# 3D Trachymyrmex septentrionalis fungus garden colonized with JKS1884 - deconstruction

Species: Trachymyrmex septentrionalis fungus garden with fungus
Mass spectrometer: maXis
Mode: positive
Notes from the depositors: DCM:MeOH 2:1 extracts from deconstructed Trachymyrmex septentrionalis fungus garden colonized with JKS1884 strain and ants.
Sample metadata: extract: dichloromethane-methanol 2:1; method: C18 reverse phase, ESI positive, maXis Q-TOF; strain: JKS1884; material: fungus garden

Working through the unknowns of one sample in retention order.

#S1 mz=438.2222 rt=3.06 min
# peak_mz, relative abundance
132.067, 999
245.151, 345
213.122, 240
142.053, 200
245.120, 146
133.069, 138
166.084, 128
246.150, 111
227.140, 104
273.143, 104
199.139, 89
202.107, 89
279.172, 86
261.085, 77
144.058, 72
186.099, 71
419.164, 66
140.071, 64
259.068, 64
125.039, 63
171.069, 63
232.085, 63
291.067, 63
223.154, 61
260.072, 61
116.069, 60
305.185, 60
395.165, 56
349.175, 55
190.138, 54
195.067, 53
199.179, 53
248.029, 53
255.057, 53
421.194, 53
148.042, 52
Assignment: C21H32N3O7+; most likely C21H31N3O7 as [M+H]+. No structure assigned.

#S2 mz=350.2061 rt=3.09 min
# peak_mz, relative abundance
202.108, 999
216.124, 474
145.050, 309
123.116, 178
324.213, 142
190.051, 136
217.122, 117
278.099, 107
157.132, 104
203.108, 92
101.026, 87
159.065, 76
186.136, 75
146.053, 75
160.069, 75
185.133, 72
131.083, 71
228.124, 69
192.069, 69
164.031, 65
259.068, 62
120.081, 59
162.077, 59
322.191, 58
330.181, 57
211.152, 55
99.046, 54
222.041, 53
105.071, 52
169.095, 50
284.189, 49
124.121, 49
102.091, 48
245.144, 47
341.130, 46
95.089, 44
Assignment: Tentative composition C18H28N3O4+. This scan alone may not settle the call. Estimated probability 0.75.
Annotated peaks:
- 228.124 = C11H18NO4+ (C7H10N2 lost)
- 217.122 = C14H17O2+ (C4H11N3O2 lost)
- 216.124 = C10H18NO4+ (C8H10N2 lost)
- 203.108 = C13H15O2+ (C5H13N3O2 lost)
- 202.108 = C9H16NO4+ (C9H12N2 lost)
- 190.051 = C10H8NO3+ (C8H20N2O lost)
- 185.133 = C14H17+ (C4H11N3O4 lost)
- 162.077 = C6H12NO4+ (C12H16N2 lost)
- 159.065 = C7H11O4+ (C11H17N3 lost)
- 145.050 = C6H9O4+
- 123.116 = C9H15+
- 120.081 = C8H10N+
- 102.091 = C5H12NO+

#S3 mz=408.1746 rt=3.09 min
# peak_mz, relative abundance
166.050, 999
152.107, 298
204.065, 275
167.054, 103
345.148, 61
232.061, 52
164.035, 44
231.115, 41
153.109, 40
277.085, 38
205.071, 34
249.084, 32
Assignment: Tentative composition C19H26N3O7+. Estimated probability 0.60.
Annotated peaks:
- 232.061 = C12H10NO4+ (C7H16N2O3 lost)
- 166.050 = C8H8NO3+
- 164.035 = C8H6NO3+
- 152.107 = C9H14NO+

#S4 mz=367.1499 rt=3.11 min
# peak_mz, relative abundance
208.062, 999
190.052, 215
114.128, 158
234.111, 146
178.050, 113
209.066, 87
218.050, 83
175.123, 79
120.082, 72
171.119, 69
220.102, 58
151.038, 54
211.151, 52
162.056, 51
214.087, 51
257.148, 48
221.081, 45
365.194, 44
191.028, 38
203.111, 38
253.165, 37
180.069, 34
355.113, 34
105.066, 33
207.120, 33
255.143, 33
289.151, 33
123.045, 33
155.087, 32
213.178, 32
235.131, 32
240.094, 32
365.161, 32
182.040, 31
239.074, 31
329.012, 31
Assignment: Fragments with one fitting formula: 120.082 C8H10N+, 114.128 C7H16N+. No formula scored well. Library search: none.

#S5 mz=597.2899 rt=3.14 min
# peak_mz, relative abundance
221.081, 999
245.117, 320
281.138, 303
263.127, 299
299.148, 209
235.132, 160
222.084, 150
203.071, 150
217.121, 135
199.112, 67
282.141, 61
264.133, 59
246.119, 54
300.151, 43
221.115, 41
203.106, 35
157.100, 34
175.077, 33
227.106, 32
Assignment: Tentative composition C30H45O12+. Estimated probability 0.89.
Annotated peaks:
- 299.148 = C15H23O6+
- 281.138 = C15H21O5+
- 263.127 = C15H19O4+
- 245.117 = C15H17O3+
- 221.081 = C12H13O4+
- 203.071 = C12H11O3+
- 199.112 = C14H15O+

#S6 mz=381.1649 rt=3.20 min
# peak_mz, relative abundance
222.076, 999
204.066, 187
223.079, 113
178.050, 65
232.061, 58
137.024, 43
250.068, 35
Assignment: C18H25N2O7+; most likely C18H24N2O7 as [M+H]+. No structure assigned. Estimated probability 0.81.
Annotated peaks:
- 232.061 = C12H10NO4+ (C6H15NO3 lost)
- 222.076 = C11H12NO4+ (C7H13NO3 lost)
- 204.066 = C11H10NO3+ (C7H15NO4 lost)
- 178.050 = C9H8NO3+
- 137.024 = C7H5O3+

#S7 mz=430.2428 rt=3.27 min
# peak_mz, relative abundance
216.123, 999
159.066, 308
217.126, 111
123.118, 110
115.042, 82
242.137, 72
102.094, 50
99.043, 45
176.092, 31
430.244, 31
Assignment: [M+H]+ of C21H35NO8, probably COC(=O)CCC(=O)OCCN1C(C)(C)CC(OC(=O)CCC(=O)OC)CC1(C)C. Estimated probability 0.78.
Annotated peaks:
- 430.244 = C21H36NO8+ (precursor)
- 216.123 = C10H18NO4+
- 159.066 = C7H11O4+
- 99.043 = C5H7O2+
Ranked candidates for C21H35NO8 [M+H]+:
- COC(=O)CCC(=O)OCCN1C(C)(C)CC(OC(=O)CCC(=O)OC)CC1(C)C 0.78
- not listed 0.22

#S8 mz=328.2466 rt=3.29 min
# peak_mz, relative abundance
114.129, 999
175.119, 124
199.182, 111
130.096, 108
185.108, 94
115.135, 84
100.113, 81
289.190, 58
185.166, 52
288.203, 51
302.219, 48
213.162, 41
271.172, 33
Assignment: Tentative composition C18H34NO4+. This scan alone may not settle the call. Estimated probability 0.80.
Annotated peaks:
- 114.129 = C7H16N+
- 100.113 = C6H14N+

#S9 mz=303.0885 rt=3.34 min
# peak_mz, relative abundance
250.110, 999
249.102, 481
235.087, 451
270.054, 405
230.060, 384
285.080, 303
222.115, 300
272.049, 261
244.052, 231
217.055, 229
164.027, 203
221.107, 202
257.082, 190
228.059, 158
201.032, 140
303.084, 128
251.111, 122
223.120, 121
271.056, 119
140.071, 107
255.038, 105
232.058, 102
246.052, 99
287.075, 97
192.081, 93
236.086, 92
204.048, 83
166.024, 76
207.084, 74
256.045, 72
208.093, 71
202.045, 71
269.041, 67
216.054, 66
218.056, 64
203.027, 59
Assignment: Neutral losses: H2O to 285.080. Candidate ion formulas, none certain: C16H16ClN2O2+ 0.78. Top candidate: [M+H]+ of C16H15ClN2O2. Under C16H16ClN2O2+: fragment formulas: 285.080 C16H14ClN2O+, 249.102 C16H13N2O+, 244.052 C14H11ClNO+, 235.087 C15H11N2O+, 221.107 C15H13N2+, 203.027 C12H8ClO+, 192.081 C14H10N+, 164.027 C9H7ClN+, 140.071 C7H10NO2+. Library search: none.

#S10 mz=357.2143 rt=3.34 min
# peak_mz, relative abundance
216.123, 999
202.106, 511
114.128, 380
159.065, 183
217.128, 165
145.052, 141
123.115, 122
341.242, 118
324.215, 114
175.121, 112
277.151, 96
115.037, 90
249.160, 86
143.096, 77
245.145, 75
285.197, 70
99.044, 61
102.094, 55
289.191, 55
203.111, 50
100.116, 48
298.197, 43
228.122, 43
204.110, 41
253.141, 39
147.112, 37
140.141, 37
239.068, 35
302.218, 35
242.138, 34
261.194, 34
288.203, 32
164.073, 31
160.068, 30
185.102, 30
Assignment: Reads as magnesium adduct ion (MgC17H34N2O2Cl+). Estimated probability 0.51.

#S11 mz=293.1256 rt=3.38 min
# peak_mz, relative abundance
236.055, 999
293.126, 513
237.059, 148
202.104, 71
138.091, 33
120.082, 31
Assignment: [M+Na]+ of C16H18N2O2; best candidate, uncertain: Quinolactacin A, CCC(C)C1N=C(O)c2c1n(C)c1ccccc1c2=O. This scan alone may not settle the call. Estimated probability 0.56.
Annotated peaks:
- 293.126 = C16H18N2NaO2+ (precursor)
- 236.055 = C12H9N2NaO2+•
Ranked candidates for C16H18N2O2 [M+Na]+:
- Quinolactacin A, CCC(C)C1N=C(O)c2c1n(C)c1ccccc1c2=O 0.56
- Quinolactacin E, CC(C)CC1NC(=O)c2c1n(C)c1ccccc1c2=O 0.10
- not listed 0.34

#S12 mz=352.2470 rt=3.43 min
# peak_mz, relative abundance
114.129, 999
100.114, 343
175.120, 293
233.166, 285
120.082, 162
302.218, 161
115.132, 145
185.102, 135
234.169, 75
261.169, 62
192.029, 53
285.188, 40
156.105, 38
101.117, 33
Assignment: Tentative composition C20H34NO4+. This scan alone may not settle the call.

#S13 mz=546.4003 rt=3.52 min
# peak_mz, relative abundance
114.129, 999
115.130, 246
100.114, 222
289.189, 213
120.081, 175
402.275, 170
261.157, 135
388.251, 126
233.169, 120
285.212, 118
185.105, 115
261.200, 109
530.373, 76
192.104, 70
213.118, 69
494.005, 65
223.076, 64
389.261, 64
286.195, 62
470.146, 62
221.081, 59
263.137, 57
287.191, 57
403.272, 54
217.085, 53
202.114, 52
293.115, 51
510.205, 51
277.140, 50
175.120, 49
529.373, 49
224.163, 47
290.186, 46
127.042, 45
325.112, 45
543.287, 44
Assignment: Tentative composition C29H56NO8+.

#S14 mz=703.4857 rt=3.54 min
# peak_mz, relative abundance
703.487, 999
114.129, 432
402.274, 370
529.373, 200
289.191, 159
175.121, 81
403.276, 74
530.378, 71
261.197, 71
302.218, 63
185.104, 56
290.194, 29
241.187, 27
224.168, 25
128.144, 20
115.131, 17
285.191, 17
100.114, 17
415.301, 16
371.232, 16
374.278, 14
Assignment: Tentative composition C36H63N8O6+. Estimated probability 0.67.
Annotated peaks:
- 703.487 = C36H63N8O6+ (precursor)
- 289.191 = C17H25N2O2+
- 261.197 = C16H25N2O+
- 185.104 = C7H13N4O2+
- 128.144 = C8H18N+
Ranked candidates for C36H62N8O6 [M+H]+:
- CCC(C)C(C(=O)NC(CCCN=C(N)N)C(=O)O)N(C)C(=O)C(CC(C)C)NC(=O)C(Cc1ccccc1)NC(=O)C(CC(C)C)N(C)C 0.17
- not listed 0.83

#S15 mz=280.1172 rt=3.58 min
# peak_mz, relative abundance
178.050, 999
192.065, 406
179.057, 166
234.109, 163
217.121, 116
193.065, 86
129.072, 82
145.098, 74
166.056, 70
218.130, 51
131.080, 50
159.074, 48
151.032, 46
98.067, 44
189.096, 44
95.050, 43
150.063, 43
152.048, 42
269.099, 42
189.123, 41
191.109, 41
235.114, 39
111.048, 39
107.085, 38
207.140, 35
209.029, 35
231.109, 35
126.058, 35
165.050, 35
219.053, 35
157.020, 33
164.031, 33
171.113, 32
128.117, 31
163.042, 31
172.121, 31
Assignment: The ion is C14H18NO5+. This scan alone may not settle the call. Estimated probability 0.96.
Annotated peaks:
- 192.065 = C10H10NO3+ (C4H8O2 lost)
- 178.050 = C9H8NO3+ (C5H10O2 lost)
- 95.050 = C6H7O+ (C8H11NO4 lost)

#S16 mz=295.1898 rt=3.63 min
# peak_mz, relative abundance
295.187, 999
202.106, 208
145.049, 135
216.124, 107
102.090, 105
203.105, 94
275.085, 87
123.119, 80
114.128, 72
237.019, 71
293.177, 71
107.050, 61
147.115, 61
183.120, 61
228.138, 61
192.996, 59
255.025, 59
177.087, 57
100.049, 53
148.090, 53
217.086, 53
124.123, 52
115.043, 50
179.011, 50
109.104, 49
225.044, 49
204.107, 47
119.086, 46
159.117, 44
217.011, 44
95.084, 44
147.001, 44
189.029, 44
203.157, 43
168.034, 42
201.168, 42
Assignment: Fragments with one fitting formula: 159.117 C12H15+, 119.086 C9H11+, 114.128 C7H16N+, 107.050 C7H7O+. No formula scored well. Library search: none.
